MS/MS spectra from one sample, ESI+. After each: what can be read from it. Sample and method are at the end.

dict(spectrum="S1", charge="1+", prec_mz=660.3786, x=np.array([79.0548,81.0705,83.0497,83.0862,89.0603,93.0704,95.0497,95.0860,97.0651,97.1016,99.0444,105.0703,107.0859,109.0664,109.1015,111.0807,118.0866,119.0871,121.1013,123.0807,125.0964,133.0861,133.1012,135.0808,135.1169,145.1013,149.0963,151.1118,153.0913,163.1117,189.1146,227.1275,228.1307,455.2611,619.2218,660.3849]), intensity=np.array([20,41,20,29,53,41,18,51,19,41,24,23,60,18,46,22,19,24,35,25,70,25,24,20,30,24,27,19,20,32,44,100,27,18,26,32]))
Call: Low-mass fragments fit 125.0964 C8H13O+, 107.0859 C8H11+, 89.0603 C4H9O2+. RT = 303 s

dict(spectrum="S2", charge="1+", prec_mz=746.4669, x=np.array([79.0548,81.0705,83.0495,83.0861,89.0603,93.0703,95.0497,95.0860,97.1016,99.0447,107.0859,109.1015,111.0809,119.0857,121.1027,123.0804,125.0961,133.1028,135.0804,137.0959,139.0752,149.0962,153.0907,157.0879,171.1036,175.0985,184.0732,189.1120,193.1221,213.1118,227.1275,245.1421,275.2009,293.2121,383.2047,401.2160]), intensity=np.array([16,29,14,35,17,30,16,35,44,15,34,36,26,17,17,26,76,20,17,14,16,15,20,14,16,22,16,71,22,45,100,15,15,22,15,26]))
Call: Ranked ion formulas (unconfirmed): C38H68NO13+ (score 0.26, explains 92%). Low-mass fragments fit 125.0961 C8H13O+, 109.1015 C8H13+, 97.1016 C7H13+. RT = 307 s

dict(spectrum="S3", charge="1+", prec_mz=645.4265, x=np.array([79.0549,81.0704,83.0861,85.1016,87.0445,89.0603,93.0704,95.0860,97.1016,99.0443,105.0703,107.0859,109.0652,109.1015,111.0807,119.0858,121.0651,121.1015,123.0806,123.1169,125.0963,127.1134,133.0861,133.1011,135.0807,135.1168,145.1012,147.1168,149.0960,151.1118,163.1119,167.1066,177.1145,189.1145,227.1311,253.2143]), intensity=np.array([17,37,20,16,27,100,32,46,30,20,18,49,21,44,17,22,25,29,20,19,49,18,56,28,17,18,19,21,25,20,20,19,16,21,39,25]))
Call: Low-mass fragments fit 133.0861 C6H13O3+, 125.0963 C8H13O+, 89.0603 C4H9O2+. RT = 312 s

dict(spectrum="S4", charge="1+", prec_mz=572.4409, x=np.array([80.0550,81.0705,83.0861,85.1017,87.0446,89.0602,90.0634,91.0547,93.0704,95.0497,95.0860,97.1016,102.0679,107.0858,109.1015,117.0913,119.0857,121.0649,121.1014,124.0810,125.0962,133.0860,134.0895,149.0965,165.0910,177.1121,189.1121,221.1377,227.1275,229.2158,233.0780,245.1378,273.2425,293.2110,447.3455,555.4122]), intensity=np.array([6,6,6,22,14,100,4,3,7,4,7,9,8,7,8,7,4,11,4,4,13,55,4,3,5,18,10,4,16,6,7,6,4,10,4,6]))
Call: Low-mass fragments fit 133.0860 C6H13O3+, 89.0602 C4H9O2+, 85.1017 C6H13+. RT = 316 s

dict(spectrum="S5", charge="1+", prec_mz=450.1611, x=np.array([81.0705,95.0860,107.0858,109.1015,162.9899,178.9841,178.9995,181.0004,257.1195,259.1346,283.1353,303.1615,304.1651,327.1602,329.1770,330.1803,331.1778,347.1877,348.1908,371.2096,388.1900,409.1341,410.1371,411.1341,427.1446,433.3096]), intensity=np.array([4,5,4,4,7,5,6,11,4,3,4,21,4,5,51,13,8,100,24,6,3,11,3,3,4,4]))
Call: Best ion formula, uncertain: C18H28NO12+. The call may need more than this one scan. Much of the strong signal is not assigned to this ion. RT = 316 s

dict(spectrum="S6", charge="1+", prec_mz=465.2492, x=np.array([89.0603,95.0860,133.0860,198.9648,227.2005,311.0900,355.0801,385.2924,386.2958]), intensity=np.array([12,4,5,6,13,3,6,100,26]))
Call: C20H42NaO8S+; most likely C20H42O8S as [M+Na]+. No structure assigned. RT = 325 s.
Possible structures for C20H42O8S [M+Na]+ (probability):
  0.23 CCCCCCCCCCCCOCCOCCOCCOCCOS(=O)(=O)O
  0.77 none of these

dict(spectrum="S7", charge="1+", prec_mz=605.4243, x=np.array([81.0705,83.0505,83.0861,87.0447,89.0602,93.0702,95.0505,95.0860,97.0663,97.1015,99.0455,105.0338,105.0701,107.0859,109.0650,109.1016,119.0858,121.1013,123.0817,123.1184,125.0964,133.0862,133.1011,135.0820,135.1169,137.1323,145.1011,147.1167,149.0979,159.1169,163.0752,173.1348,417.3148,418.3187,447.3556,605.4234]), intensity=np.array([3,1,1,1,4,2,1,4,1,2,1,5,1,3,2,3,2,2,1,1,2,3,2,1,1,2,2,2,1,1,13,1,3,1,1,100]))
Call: [M+Na]+ of C30H62O10; a weak lead is Polidocanol, CCCCCCCCCCCCOCCOCCOCCOCCOCCOCCOCCOCCOCCO or something close to it. Class: Organooxygen compounds. Another ion of the same compound would help confirm this. RT = 335 s

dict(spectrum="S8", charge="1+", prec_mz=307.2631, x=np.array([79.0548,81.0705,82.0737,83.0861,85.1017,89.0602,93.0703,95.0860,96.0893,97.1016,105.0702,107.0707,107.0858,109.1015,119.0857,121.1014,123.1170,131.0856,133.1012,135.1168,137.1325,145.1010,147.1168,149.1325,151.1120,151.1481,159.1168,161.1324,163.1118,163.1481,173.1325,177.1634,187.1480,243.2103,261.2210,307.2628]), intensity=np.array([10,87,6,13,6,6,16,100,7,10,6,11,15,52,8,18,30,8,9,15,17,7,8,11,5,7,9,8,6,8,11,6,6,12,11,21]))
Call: Main product ions: 123.1170 C9H15+, 109.1015 C8H13+, 95.0860 C7H11+, 81.0705 C6H9+. C20H35O2+; most likely C20H34O2 as [M+H]+. No structure assigned. RT = 339 s

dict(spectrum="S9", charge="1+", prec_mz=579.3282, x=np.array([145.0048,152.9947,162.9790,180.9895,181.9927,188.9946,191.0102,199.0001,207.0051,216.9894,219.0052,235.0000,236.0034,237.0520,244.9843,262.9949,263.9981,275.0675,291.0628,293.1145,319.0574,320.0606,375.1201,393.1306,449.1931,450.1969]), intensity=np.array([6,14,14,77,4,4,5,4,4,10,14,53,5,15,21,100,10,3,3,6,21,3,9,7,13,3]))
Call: Best ion formula, uncertain: C28H52O10P+. RT = 343 s

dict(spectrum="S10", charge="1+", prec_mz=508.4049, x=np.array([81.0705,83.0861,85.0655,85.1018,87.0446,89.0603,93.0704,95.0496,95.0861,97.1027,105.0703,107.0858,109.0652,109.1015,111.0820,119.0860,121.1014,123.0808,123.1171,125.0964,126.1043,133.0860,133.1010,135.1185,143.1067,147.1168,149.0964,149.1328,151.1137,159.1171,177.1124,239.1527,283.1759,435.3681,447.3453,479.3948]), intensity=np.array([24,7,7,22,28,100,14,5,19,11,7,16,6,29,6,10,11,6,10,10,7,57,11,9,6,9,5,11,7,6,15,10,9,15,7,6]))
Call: Low-mass fragments fit 133.0860 C6H13O3+, 109.1015 C8H13+, 89.0603 C4H9O2+. RT = 347 s

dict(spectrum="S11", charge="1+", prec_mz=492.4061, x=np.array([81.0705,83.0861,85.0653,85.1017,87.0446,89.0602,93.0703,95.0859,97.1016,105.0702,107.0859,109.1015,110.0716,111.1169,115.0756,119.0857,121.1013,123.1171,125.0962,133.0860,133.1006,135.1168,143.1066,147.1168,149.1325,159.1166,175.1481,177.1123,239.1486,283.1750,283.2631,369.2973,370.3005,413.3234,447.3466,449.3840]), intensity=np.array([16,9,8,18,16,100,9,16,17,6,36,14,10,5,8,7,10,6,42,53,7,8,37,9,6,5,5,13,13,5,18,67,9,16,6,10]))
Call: C30H54NO4+; most likely C30H50O4 as [M+NH4]+. No structure assigned. A better scan would help confirm this. RT = 353 s.
Possible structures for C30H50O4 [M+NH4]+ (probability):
  0.20 eichlerianic acid, C=C(C)C1CCC2(C)C(CCC3C(C4(C)CCC(C(C)(C)O)O4)CCC32C)C1(C)CCC(=O)O
  0.03 (3alphaOH,20S,24S)-3,19:20,24-Diepoxydammarane-3,25-diol, CC(C)(O)C1CCC(C)(C2CCC3(C)C2CCC2C45CCC(O)(OC4)C(C)(C)C5CCC23C)O1
  0.77 none of these

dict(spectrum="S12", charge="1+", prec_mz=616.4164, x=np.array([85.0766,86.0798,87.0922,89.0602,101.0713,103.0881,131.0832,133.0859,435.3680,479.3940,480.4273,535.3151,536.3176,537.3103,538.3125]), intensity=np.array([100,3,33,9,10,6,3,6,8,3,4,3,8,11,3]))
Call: Low-mass fragments fit 101.0713 C4H9N2O+, 87.0922 C4H11N2+, 85.0766 C4H9N2+. RT = 364 s

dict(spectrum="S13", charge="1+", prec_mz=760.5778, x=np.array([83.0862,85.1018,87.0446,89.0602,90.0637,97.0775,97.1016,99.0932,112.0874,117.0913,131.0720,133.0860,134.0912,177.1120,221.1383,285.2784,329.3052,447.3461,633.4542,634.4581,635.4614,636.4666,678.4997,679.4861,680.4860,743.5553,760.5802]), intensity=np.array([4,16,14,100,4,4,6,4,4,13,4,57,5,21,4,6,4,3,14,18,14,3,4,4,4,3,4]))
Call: Assigned ions: 177.1120 C8H17O4+, 133.0860 C6H13O3+, 117.0913 C6H13O2+, 89.0602 C4H9O2+, 87.0446 C4H7O2+, 85.1018 C6H13+. [M+NH4]+ of C38H78O13; a weak lead is CCCCCCCCCCCCCCOCCOCCOCCOCCOCCOCCOCCOCCOCCOCCOCCOCCO or something close to it. RT = 370 s.
Possible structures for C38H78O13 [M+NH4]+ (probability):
  0.26 CCCCCCCCCCCCCCOCCOCCOCCOCCOCCOCCOCCOCCOCCOCCOCCOCCO
  0.74 none of these

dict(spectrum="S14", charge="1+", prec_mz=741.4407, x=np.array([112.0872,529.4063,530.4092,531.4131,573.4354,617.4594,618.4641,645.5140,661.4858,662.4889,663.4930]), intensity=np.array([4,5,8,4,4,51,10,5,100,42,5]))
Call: Best ion formula, uncertain: C34H70NaO13S+. Another ion of the same compound would help confirm this. RT = 405 s

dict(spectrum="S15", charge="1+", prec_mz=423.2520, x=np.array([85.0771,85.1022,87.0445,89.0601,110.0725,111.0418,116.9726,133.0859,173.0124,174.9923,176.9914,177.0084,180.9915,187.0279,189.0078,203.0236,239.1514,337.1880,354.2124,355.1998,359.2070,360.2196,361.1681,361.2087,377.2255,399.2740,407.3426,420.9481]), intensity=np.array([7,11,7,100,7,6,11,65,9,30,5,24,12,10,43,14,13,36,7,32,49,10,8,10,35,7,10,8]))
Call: Low-mass fragments fit 133.0859 C6H13O3+, 89.0601 C4H9O2+, 87.0445 C4H7O2+. RT = 418 s

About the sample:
Organism: Homo sapiens
Acquired on: Q Exactive
Preparation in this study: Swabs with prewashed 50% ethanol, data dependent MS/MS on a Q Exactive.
Material: skin or object surface swab
Extract: 50% ethanol swab
Title: MS Group 4 Person 4.1 through 4.4
Accession: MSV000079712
